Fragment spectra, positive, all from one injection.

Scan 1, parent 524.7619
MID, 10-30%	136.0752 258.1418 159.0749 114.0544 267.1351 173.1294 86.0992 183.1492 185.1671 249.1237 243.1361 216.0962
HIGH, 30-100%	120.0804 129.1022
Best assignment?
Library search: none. No confident formula. Small ions: 120.0804 C8H10N+. Often a marker: 120.0804 (phenylalanine immonium); isomers are possible. RT = 196 s

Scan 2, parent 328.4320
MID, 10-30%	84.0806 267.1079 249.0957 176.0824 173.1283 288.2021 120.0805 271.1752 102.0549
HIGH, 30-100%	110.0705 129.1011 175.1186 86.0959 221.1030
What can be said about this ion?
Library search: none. No confident formula. Small ions: 120.0805 C8H10N+, 102.0549 C4H8NO2+, 86.0959 C5H12N+, 84.0806 C5H10N+. Often a marker: 120.0805 (phenylalanine immonium), 86.0959 (leucine or isoleucine immonium), 84.0806 (lysine or pipecolate immonium); isomers are possible. RT = 197 s

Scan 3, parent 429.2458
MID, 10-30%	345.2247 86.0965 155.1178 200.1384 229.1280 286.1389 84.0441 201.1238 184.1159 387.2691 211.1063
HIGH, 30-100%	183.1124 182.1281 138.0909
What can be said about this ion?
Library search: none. No confident formula. Small ions: 86.0965 C5H12N+, 84.0441 C4H6NO+. Often a marker: 86.0965 (leucine or isoleucine immonium), 84.0441 (glutamate or glutamine fragment); isomers are possible. RT = 198 s

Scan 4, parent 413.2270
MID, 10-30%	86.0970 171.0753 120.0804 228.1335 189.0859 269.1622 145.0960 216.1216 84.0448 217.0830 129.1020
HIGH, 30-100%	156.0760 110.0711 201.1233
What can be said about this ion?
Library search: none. Ranked ion formulas (unconfirmed): C19H30N6NaO3+ (97% of fragment height). Small ions: 145.0960 C6H13N2O2+, 120.0804 C8H10N+, 86.0970 C5H12N+, 84.0448 C4H6NO+. Often a marker: 120.0804 (phenylalanine immonium), 86.0970 (leucine or isoleucine immonium), 84.0448 (glutamate or glutamine fragment); isomers are possible. RT = 203 s

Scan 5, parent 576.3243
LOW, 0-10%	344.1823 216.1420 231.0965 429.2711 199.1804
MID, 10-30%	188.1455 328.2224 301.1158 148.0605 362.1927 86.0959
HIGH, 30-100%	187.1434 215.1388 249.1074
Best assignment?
Ion formula probably C25H46N5O10+. RT = 205 s.
Structure candidates for C25H45N5O10 [M+H]+, most likely first: CCC(C)C(NC(=O)C(NC(=O)C(CCC(=O)O)NC(=O)C(NC(=O)C(N)C(C)O)C(C)CC)C(C)O)C(=O)O (in silico) (9%); CCC(C)C(NC(=O)C(N)CC(C)C)C(=O)NC(C(=O)NC(C(=O)NC(CCC(=O)O)C(=O)O)C(C)O)C(C)O (in silico) (6%); not listed (85%)
Annotated peaks: m/z 86.0959 C5H12N+; m/z 187.1434 C9H19N2O2+; m/z 199.1804 C11H23N2O+; m/z 215.1388 C10H19N2O3+; m/z 231.0965 C9H15N2O5+; m/z 249.1074 C9H17N2O6+; m/z 328.2224 C16H30N3O4+; m/z 344.1823 C15H26N3O6+; m/z 362.1927 C15H28N3O7+

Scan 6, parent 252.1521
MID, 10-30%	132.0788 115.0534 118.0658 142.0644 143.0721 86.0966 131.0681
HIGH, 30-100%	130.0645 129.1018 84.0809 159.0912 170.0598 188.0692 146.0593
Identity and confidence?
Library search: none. No confident formula. Small ions: 118.0658 C8H8N+, 86.0966 C5H12N+, 84.0809 C5H10N+. Often a marker: 84.0809 (lysine or pipecolate immonium); isomers are possible. RT = 205 s

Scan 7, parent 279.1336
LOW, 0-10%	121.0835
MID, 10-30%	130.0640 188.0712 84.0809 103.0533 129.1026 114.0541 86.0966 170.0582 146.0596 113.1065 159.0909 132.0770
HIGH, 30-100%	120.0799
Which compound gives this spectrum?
Ion formula probably C14H19N2O4+. This ion alone may not settle the call. RT = 206 s.
Annotated peaks: m/z 84.0809 C5H10N+; m/z 86.0966 C5H12N+; m/z 103.0533 C8H7+; m/z 113.1065 C6H13N2+; m/z 114.0541 C5H8NO2+; m/z 120.0799 C8H10N+; m/z 130.0640 C9H8N+; m/z 146.0596 C9H8NO+; m/z 159.0909 C10H11N2+; m/z 170.0582 C11H8NO+; m/z 188.0712 C11H10NO2+

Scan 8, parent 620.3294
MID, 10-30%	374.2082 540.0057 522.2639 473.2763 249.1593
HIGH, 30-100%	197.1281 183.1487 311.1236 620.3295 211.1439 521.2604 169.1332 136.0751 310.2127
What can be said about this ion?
C30H46N5O9+; most likely C30H45N5O9 as [M+H]+. No structure assigned. A better scan would help confirm this. RT = 206 s.
Structure candidates for C30H45N5O9 [M+H]+, most likely first: CC(C)CC(NC(=O)C1CCCN1C(=O)C(N)C(C)C)C(=O)NC(Cc1ccc(O)cc1)C(=O)NC(CCC(=O)O)C(=O)O (in silico) (8%); CCC(C)C(NC(=O)C1CCCN1C(=O)C(N)C(C)C)C(=O)NC(Cc1ccc(O)cc1)C(=O)NC(CCC(=O)O)C(=O)O (in silico) (5%); not listed (87%)
Annotated peaks: m/z 136.0751 C8H10NO+; m/z 169.1332 C9H17N2O+; m/z 183.1487 C10H19N2O+; m/z 197.1281 C10H17N2O2+; m/z 211.1439 C11H19N2O2+; m/z 249.1593 C14H21N2O2+; m/z 310.2127 C16H28N3O3+; m/z 311.1236 C14H19N2O6+; m/z 374.2082 C20H28N3O4+; m/z 521.2604 C25H37N4O8+; m/z 620.3295 precursor

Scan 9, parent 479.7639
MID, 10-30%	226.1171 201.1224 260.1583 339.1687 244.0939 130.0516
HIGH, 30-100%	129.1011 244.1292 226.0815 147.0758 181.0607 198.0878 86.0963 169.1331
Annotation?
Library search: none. No confident formula. Small ions: 86.0963 C5H12N+. Often a marker: 86.0963 (leucine or isoleucine immonium); isomers are possible. RT = 208 s

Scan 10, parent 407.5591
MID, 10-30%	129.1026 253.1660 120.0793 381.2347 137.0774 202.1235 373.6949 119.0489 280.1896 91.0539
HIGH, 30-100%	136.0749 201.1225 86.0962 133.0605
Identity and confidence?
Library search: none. No confident formula. Small ions: 91.0539 C7H7+, 86.0962 C5H12N+. Often a marker: 86.0962 (leucine or isoleucine immonium); isomers are possible. RT = 214 s

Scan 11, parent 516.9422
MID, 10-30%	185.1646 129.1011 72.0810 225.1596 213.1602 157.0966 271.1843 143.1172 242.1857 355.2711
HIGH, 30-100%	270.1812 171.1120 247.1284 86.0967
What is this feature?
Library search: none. No confident formula. Small ions: 86.0967 C5H12N+, 72.0810 C4H10N+. Often a marker: 86.0967 (leucine or isoleucine immonium); isomers are possible. RT = 215 s

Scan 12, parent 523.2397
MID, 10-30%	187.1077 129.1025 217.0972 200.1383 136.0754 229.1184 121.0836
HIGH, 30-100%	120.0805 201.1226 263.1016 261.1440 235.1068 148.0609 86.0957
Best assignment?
C24H35N4O9+; most likely C24H34N4O9 as [M+H]+. No structure assigned. Likely class: Polypeptides. RT = 216 s.
Structure candidates for C24H34N4O9 [M+H]+, most likely first: CC(C)CC(NC(=O)C(CC(=O)O)NC(=O)C(N)Cc1ccccc1)C(=O)NC(CCC(=O)O)C(=O)O (in silico) (16%); not listed (84%)
Annotated peaks: m/z 86.0957 C5H12N+; m/z 120.0805 C8H10N+; m/z 136.0754 C8H10NO+; m/z 148.0609 C5H10NO4+; m/z 187.1077 C8H15N2O3+; m/z 200.1383 C9H18N3O2+; m/z 201.1226 C9H17N2O3+; m/z 217.0972 C12H13N2O2+; m/z 229.1184 C10H17N2O4+; m/z 235.1068 C12H15N2O3+; m/z 261.1440 C11H21N2O5+; m/z 263.1016 C13H15N2O4+

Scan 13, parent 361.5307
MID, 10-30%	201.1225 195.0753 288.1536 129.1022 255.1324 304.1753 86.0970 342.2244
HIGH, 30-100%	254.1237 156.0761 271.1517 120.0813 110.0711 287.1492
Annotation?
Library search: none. No confident formula. Small ions: 120.0813 C8H10N+, 86.0970 C5H12N+. Often a marker: 120.0813 (phenylalanine immonium); isomers are possible. RT = 218 s

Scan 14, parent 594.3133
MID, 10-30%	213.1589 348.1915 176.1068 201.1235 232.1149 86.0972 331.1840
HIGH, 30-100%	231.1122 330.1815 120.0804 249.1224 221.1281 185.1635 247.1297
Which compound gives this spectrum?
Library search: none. No confident formula. Small ions: 120.0804 C8H10N+, 86.0972 C5H12N+. Often a marker: 120.0804 (phenylalanine immonium), 86.0972 (leucine or isoleucine immonium); isomers are possible. RT = 224 s

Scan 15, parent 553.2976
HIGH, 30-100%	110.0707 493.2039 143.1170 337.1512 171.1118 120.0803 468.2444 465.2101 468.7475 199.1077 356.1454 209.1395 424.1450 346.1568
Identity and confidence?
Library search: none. No confident formula. Small ions: 120.0803 C8H10N+. Often a marker: 120.0803 (phenylalanine immonium); isomers are possible. RT = 226 s

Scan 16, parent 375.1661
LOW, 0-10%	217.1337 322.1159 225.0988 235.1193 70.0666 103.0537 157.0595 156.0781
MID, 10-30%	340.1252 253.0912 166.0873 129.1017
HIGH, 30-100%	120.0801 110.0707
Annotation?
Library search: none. Ranked ion formulas (unconfirmed): C18H23N4O5+ (86% of fragment height). Small ions: 103.0537 C8H7+. RT = 227 s

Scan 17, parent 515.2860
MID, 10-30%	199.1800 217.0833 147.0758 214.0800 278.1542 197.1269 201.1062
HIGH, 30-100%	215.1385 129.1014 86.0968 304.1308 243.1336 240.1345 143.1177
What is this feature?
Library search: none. No confident formula. Small ions: 86.0968 C5H12N+. Often a marker: 86.0968 (leucine or isoleucine immonium); isomers are possible. RT = 228 s

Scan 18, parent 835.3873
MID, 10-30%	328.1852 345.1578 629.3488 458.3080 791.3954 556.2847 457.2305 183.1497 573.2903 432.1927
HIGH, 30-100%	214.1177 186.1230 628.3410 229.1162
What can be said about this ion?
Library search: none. No confident formula. Neutral losses: CO2 to 791.3954. RT = 228 s

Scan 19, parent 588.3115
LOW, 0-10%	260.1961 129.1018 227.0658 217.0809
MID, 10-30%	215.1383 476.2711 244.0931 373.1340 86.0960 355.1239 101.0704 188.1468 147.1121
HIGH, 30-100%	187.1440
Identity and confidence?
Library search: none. No confident formula. Small ions: 101.0704 C4H9N2O+, 86.0960 C5H12N+. RT = 230 s

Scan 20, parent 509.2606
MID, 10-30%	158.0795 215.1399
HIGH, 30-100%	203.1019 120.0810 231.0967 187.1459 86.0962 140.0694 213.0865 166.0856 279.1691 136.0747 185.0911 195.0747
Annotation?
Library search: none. No confident formula. Small ions: 120.0810 C8H10N+, 86.0962 C5H12N+. Often a marker: 120.0810 (phenylalanine immonium), 86.0962 (leucine or isoleucine immonium); isomers are possible. RT = 232 s

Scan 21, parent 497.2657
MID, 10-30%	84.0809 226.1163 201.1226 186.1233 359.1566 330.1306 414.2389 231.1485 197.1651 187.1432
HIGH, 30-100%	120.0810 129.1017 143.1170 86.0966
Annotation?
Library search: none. Ranked ion formulas (unconfirmed): C28H37N2O6+ (93% of fragment height). Small ions: 120.0810 C8H10N+, 86.0966 C5H12N+, 84.0809 C5H10N+. Often a marker: 120.0810 (phenylalanine immonium), 86.0966 (leucine or isoleucine immonium), 84.0809 (lysine or pipecolate immonium); isomers are possible. RT = 233 s

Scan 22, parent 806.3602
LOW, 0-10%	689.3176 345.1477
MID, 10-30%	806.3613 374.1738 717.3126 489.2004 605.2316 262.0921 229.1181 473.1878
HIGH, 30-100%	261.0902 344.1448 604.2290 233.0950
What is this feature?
Ion formula probably C33H56N7O14S+. RT = 234 s.
Annotated peaks: m/z 717.3126 C30H49N6O12S+; m/z 806.3613 precursor

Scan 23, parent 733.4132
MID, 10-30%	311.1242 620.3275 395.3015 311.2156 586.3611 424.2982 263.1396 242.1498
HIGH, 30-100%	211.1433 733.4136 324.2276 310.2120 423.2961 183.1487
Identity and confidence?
Ion formula probably C36H57N6O10+. RT = 234 s.
Annotated peaks: m/z 183.1487 C10H19N2O+; m/z 211.1433 C11H19N2O2+; m/z 242.1498 C11H20N3O3+; m/z 263.1396 C14H19N2O3+; m/z 310.2120 C16H28N3O3+; m/z 324.2276 C17H30N3O3+; m/z 733.4136 precursor

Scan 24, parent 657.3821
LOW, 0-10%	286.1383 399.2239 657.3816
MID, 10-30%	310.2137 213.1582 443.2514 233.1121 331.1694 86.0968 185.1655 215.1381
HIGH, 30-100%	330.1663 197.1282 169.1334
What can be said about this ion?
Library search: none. Ranked ion formulas (unconfirmed): C29H57N2O14+ (97% of fragment height). Small ions: 86.0968 C5H12N+. RT = 234 s

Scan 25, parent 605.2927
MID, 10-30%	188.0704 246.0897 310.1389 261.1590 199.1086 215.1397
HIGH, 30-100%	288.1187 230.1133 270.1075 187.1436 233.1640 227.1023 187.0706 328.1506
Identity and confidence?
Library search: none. No confident formula. RT = 239 s

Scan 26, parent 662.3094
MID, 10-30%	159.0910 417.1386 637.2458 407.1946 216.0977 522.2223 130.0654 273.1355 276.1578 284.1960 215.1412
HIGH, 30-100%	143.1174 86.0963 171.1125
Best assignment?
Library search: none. No confident formula. Small ions: 130.0654 C9H8N+, 86.0963 C5H12N+. Often a marker: 86.0963 (leucine or isoleucine immonium); isomers are possible. RT = 240 s

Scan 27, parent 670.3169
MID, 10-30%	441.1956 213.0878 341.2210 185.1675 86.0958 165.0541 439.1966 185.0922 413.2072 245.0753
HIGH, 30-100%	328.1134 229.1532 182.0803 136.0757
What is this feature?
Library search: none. No confident formula. Small ions: 86.0958 C5H12N+. Often a marker: 86.0958 (leucine or isoleucine immonium); isomers are possible. RT = 240 s

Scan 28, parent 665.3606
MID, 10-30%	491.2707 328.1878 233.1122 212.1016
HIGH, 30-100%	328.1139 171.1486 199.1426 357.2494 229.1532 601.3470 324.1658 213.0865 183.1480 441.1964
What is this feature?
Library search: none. No confident formula. RT = 242 s

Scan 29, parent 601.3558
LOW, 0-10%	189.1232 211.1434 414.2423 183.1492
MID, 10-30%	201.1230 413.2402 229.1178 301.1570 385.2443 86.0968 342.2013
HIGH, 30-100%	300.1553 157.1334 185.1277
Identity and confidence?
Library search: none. No confident formula. Small ions: 86.0968 C5H12N+. RT = 242 s

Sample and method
Source given for the study: food metagenome
Acquired on: maXis
Method: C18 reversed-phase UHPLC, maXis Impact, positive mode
Extract: ethanol
Material: turkey
Study: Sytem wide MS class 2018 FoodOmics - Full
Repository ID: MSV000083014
